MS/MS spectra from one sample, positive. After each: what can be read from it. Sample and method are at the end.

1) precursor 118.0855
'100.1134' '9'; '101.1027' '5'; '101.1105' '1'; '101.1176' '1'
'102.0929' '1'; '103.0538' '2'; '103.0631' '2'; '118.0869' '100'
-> Best ion formula, uncertain: C5H12NO2+. This scan alone may not settle the call. tR 2.1 min.

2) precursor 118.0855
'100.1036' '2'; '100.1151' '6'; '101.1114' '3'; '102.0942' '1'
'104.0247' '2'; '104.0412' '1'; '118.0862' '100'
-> Best ion formula, uncertain: C5H12NO2+. This scan alone may not settle the call. tR 2.5 min.

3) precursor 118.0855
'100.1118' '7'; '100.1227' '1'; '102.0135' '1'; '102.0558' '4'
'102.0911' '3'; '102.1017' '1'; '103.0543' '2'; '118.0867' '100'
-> Best ion formula, uncertain: C5H12NO2+. tR 3.2 min.

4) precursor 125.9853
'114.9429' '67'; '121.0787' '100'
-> Likely inorganic or metal-containing ion. This scan alone may not settle the call. (p = 0.74). tR 7.6 min.

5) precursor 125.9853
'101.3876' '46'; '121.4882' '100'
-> Likely inorganic or metal-containing ion. This scan alone may not settle the call. (p = 0.70). tR 7.7 min.

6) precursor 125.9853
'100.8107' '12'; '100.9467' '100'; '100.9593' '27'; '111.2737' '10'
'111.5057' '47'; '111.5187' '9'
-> Likely inorganic or metal-containing ion. This scan alone may not settle the call. (p = 0.74). tR 8.5 min.

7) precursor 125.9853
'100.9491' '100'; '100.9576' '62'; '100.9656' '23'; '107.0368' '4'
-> Likely inorganic or metal-containing ion. This scan alone may not settle the call. (p = 0.75). tR 8.5 min.

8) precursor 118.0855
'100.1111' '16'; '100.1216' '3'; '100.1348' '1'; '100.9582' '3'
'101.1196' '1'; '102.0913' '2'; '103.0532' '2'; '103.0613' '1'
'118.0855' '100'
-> Best ion formula, uncertain: C5H12NO2+. tR 8.5 min.

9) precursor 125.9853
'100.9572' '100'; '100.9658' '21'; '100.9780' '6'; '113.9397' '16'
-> Likely inorganic or metal-containing ion. This scan alone may not settle the call. (p = 0.67). tR 9.1 min.

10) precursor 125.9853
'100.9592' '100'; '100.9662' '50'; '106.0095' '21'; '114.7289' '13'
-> Likely inorganic or metal-containing ion. This scan alone may not settle the call. (p = 0.57). tR 9.2 min.

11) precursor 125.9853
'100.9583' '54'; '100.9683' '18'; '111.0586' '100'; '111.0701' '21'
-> Likely inorganic or metal-containing ion. This scan alone may not settle the call. (p = 0.64). tR 10.0 min.

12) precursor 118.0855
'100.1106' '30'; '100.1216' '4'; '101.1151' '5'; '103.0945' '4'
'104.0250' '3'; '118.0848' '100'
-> Best ion formula, uncertain: C5H12NO2+. This scan alone may not settle the call. tR 10.9 min.

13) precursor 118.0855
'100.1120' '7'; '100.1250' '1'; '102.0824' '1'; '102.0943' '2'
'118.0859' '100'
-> Best ion formula, uncertain: C5H12NO2+. This scan alone may not settle the call. tR 16.3 min.

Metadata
Source given for the study: Environmental
MS platform: Agilent 6545 LC/Q-TOF
Sample metadata: material: ex vivo human gut microbiome community
Project: Drug metabolism by the human gut microbiome
Keywords: Human microbiome, drug metabolism
